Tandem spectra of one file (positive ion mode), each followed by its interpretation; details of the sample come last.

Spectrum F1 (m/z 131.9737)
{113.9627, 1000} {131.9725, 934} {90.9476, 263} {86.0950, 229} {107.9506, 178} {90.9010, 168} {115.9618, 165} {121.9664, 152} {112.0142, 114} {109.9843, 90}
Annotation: Likely inorganic or metal-containing ion. Estimated probability 0.80. RT 10.1 min.

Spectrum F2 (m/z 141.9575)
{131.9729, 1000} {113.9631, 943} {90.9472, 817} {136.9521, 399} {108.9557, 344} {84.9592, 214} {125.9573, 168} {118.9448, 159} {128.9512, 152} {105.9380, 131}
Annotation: Likely inorganic or metal-containing ion. Estimated probability 0.80. RT 10.1 min.

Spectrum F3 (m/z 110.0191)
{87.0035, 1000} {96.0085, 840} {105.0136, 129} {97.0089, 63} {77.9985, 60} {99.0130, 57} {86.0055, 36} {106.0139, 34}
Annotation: Reads as magnesium adduct ion (MgC2H7O2Na+). Estimated probability 0.81. RT 10.1 min.

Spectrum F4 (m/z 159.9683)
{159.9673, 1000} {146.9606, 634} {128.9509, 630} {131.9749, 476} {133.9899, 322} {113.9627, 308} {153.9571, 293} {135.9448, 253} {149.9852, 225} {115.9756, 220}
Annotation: Likely inorganic or metal-containing ion. Estimated probability 0.80. RT 10.2 min.

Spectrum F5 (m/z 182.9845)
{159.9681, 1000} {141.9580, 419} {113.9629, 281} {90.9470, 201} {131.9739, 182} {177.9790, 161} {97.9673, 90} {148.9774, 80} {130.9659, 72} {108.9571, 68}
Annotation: Likely inorganic or metal-containing ion. Estimated probability 0.80. RT 10.2 min.

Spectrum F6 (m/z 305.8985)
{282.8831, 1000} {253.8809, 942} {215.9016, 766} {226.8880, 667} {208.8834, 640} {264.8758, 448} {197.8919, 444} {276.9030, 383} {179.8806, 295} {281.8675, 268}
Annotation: Likely inorganic or metal-containing ion. A better scan would help confirm this. Estimated probability 0.78. RT 10.2 min.

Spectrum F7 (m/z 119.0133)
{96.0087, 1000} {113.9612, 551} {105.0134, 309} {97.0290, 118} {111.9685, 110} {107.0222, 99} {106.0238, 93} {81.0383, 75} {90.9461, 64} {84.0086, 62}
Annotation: Likely inorganic or metal-containing ion. A better scan would help confirm this. Estimated probability 0.75. RT 10.3 min.

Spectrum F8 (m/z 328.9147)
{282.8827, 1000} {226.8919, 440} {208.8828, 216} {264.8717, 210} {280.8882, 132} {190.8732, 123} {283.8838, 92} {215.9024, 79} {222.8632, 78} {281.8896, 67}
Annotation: Likely inorganic or metal-containing ion. Estimated probability 0.80. RT 10.3 min.

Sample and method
Species named by the depositors: Escherichia coli
Mass spectrometer: maXis 4G
Material: culture supernatant
Medium: tryptic soy broth
Extract: solid-phase extraction, methanol eluate
Title: AMG Bloom Attack
Accession: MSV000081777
